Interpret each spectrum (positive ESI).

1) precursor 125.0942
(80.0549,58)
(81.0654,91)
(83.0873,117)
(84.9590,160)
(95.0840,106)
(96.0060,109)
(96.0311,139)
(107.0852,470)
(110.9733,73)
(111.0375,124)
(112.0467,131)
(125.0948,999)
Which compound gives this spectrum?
Precursor loses CH2O to 95.0840. By mass alone: 107.0852 C8H11+. Retention time: 1.7 min.

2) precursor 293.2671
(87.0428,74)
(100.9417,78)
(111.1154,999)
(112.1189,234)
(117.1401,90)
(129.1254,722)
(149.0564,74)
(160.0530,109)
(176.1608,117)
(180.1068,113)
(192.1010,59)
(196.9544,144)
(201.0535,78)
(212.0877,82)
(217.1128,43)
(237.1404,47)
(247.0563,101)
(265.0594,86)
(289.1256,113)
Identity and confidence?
By mass alone: 87.0428 C4H7O2+. Retention time: 1.8 min.

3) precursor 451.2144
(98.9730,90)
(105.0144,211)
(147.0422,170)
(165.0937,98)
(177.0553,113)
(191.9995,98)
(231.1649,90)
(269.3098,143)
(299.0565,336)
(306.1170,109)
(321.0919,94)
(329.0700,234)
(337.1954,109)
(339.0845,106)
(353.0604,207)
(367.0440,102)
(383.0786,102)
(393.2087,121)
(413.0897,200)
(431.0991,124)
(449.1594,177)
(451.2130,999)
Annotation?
No annotation. Retention time: 2.0 min.

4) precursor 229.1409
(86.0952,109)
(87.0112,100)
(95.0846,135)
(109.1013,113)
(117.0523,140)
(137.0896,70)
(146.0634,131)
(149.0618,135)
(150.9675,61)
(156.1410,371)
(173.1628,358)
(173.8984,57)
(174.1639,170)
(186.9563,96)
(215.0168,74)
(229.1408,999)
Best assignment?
By mass alone: 86.0952 C5H12N+. Commonly read as 86.0952 (leucine or isoleucine immonium), though other structures fit. Retention time: 2.1 min.

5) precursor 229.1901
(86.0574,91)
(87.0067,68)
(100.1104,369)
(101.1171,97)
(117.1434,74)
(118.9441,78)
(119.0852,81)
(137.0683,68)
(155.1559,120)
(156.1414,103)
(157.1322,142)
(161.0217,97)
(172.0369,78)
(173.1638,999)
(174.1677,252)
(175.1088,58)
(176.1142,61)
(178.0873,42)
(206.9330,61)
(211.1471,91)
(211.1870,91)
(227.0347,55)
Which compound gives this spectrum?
Tentative composition C12H25N2O2+. Retention time: 2.1 min.
Peaks:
- m/z 173.1638 C9H21N2O+
- m/z 157.1322 C8H17N2O+
- m/z 119.0852 C9H11+
- m/z 100.1104 C6H14N+
Structure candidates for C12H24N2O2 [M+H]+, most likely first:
- N-[6-(propanoylamino)hexyl]propanamide, CCC(=O)NCCCCCCNC(=O)CC 34%
- N-[5-(propanoylamino)hexyl]propanamide, CCC(=O)NCCCCC(C)NC(=O)CC 4%
- none of these 62%

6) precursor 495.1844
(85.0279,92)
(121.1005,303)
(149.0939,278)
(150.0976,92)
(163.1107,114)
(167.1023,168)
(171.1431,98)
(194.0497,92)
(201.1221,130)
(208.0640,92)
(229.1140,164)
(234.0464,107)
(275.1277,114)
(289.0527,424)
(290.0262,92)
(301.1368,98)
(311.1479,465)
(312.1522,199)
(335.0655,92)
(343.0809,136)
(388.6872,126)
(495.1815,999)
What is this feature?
Tentative composition C22H32NaO11+. Another ion of the same compound would help confirm this. Retention time: 2.2 min.
Peaks:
- m/z 495.1815 C22H32NaO11+ (precursor)
- m/z 275.1277 C16H19O4+
- m/z 163.1107 C11H15O+
- m/z 149.0939 C8H14NaO+
- m/z 121.1005 C9H13+
- m/z 85.0279 C4H5O2+

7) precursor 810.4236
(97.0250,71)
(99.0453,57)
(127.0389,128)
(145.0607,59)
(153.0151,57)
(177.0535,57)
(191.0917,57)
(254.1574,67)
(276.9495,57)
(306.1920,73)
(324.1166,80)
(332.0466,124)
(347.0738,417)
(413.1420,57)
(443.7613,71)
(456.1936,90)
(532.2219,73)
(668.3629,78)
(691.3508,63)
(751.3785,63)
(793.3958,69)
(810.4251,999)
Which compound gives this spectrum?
Precursor loses NH3 to 793.3958. Retention time: 2.5 min.

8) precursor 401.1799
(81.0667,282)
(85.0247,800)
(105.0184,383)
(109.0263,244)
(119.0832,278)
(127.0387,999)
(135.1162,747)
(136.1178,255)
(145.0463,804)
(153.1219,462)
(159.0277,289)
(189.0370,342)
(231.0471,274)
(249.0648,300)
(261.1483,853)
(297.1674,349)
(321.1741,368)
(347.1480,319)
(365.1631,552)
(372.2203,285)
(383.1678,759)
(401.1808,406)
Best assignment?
Tentative composition C19H29O9+. Some main peaks are unassigned, so the spectrum may be mixed. Retention time: 2.6 min.

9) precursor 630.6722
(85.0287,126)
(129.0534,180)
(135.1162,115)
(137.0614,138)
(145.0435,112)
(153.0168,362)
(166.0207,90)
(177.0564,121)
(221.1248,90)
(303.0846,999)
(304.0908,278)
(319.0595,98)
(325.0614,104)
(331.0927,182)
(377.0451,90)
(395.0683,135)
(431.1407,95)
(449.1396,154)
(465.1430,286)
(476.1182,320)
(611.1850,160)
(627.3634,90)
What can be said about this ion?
By mass alone: 135.1162 C10H15+, 85.0287 C4H5O2+. Retention time: 2.7 min.

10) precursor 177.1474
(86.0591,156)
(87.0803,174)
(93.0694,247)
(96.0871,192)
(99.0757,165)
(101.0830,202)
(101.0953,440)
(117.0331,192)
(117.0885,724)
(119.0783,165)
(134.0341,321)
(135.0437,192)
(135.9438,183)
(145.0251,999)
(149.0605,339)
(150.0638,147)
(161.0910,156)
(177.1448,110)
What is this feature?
Unknown. Retention time: 2.8 min.

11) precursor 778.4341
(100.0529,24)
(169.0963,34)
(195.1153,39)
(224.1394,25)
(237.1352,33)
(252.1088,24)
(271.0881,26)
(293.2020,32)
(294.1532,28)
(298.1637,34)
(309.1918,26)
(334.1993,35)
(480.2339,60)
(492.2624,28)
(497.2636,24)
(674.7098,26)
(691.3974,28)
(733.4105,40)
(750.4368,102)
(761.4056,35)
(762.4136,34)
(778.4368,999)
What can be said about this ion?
Precursor loses NH3 to 761.4056, CO to 750.4368, CH3NO to 733.4105. Retention time: 3.0 min.

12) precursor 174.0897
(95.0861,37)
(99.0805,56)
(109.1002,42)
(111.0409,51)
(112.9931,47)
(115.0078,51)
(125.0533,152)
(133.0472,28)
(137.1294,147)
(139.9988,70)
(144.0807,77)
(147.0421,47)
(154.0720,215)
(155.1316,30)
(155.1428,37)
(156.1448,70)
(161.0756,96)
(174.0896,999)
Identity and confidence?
By mass alone: 144.0807 C10H10N+, 95.0861 C7H11+. Retention time: 3.1 min.

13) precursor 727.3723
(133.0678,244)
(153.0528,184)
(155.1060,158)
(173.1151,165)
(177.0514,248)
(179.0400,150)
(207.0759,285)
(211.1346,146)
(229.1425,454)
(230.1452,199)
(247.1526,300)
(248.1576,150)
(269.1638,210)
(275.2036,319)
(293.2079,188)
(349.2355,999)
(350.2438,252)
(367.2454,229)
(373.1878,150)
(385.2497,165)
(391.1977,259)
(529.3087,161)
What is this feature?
Not annotated. Retention time: 3.1 min.

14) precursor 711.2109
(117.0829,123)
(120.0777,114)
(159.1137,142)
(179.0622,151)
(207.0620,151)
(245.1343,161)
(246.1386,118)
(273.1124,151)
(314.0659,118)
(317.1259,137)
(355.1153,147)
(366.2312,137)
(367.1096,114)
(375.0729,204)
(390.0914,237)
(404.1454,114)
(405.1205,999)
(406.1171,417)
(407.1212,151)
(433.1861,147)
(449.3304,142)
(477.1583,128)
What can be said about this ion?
Ion C32H39O18+, likely [M+H]+ of C32H38O18; structure open. A better scan would help confirm this. Retention time: 3.7 min.
Peaks:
- m/z 477.1583 C20H29O13+
- m/z 433.1861 C23H29O8+
- m/z 405.1205 C13H25O14+
- m/z 355.1153 C20H19O6+
- m/z 273.1124 C16H17O4+

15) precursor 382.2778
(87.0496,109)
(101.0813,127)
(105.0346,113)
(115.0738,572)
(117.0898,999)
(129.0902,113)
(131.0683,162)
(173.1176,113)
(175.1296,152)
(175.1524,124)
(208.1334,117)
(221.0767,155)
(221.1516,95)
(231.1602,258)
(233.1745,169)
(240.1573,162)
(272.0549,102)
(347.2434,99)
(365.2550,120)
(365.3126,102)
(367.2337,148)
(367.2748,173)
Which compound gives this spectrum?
Candidate ion formulas, none certain: C18H40NO7+ (score 0.26, explains 42%). Retention time: 3.7 min.

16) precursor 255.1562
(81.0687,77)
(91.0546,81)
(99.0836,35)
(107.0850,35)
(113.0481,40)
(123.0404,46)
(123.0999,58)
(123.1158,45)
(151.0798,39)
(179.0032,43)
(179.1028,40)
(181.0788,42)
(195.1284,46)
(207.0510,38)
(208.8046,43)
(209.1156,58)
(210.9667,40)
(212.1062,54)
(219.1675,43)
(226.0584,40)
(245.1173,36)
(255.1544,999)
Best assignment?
Tentative composition C12H24NaO4+. Retention time: 4.0 min.

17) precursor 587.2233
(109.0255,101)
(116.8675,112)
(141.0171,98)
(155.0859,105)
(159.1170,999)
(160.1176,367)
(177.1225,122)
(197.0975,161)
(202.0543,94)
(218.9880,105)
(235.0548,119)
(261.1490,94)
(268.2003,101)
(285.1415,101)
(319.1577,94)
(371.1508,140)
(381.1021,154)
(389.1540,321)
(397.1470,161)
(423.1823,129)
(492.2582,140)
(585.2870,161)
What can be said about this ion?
By mass alone: 159.1170 C12H15+, 155.0859 C12H11+. Retention time: 4.1 min.

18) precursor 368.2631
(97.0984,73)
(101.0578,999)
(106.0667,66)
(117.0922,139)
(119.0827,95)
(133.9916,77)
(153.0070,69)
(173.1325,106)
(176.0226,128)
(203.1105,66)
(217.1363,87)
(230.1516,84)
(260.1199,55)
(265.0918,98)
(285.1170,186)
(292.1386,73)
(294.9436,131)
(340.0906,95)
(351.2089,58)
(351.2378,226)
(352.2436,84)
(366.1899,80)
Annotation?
Precursor loses NH3 to 351.2378. Retention time: 4.2 min.

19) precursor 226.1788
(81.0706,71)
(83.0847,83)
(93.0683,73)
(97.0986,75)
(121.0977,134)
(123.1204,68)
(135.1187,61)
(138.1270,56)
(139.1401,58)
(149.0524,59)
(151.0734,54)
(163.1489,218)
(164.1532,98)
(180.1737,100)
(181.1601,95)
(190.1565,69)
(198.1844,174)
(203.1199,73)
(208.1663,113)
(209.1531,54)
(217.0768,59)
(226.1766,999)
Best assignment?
Precursor loses NH3 to 209.1531, CO to 198.1844, 2 H2O to 190.1565, CH2O2 to 180.1737. By mass alone: 83.0847 C6H11+. Retention time: 4.2 min.

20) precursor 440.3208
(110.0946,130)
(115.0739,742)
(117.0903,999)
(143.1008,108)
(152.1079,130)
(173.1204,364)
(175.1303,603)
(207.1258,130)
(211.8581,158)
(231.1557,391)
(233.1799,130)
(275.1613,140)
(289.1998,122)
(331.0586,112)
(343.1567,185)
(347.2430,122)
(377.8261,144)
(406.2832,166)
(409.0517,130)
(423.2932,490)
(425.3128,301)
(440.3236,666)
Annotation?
Tentative composition C21H46NO8+. Another ion of the same compound would help confirm this. Retention time: 4.4 min.
Peaks:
- m/z 440.3236 C21H46NO8+ (precursor)
- m/z 423.2932 C21H43O8+
- m/z 347.2430 C18H35O6+
- m/z 152.1079 C9H14NO+
- m/z 117.0903 C6H13O2+
- m/z 115.0739 C6H11O2+

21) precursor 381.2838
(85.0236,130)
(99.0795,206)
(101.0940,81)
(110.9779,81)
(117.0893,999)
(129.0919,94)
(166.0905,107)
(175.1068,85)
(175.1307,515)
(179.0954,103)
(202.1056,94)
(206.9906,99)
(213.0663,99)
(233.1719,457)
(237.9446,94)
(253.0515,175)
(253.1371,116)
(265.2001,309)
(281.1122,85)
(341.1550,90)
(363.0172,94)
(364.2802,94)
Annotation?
Tentative composition C19H41O7+. A better scan would help confirm this. Retention time: 4.5 min.

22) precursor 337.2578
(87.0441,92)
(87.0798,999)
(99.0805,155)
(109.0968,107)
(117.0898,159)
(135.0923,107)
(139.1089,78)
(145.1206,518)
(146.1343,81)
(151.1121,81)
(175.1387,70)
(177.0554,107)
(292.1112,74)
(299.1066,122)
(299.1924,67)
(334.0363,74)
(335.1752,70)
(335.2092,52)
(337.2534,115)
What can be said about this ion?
Ion C17H37O6+, likely [M+H]+ of C17H36O6; structure open. Retention time: 4.6 min.
Peaks:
- m/z 151.1121 C10H15O+
- m/z 145.1206 C8H17O2+
- m/z 117.0898 C6H13O2+
- m/z 99.0805 C6H11O+
- m/z 87.0798 C5H11O+
- m/z 87.0441 C4H7O2+
Structure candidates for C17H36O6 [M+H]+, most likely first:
- CCOC(C)COC(C)COC(C)COC(C)COC(C)CO 34%
- CCOCC(C)OCC(C)OCC(C)OCC(C)OCC(C)O 15%
- CC(O)COC(C)COC(C)(C)OC(C)C(C)(C)OCC(C)O 5%
- none of these 46%

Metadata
Source: Citrus sinensis
MS platform: maXis 4G
Preparation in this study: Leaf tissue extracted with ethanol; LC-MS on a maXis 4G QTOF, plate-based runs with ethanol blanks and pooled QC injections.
Run details: material: leaf; strain: Valencia orange; extract: ethanol
Project: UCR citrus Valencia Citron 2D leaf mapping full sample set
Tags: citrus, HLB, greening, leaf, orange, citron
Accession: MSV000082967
